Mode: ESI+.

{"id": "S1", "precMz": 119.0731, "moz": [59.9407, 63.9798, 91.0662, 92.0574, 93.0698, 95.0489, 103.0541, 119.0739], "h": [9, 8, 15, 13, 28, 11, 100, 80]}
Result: By mass alone: 103.0541 C8H7+. No confident formula. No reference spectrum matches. Retention 101 s.

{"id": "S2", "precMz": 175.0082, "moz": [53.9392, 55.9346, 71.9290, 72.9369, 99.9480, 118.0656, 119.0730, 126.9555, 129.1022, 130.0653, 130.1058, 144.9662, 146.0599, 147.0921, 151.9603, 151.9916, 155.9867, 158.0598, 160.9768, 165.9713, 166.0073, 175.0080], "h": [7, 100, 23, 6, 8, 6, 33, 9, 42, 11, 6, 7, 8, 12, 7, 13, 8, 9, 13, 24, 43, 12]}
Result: Reads as iron adduct ion (FeC8H9N+). Retention 101 s.

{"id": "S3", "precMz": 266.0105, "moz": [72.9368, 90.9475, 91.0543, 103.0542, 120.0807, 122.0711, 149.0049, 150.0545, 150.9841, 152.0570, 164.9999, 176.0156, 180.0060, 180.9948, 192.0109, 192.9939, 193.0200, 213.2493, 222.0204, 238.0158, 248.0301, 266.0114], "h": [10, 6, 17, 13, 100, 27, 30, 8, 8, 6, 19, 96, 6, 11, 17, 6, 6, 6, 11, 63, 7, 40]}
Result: Reads as iron adduct ion (FeC10H12NO4+). Retention 103 s.

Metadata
Sample origin: Mus musculus
Mass spectrometer: Q Exactive
Extract: 70% methanol
Material: liver
Data set: BAAT knockout mouse metabolome
Keywords: Mouse, bile acid, BAAT
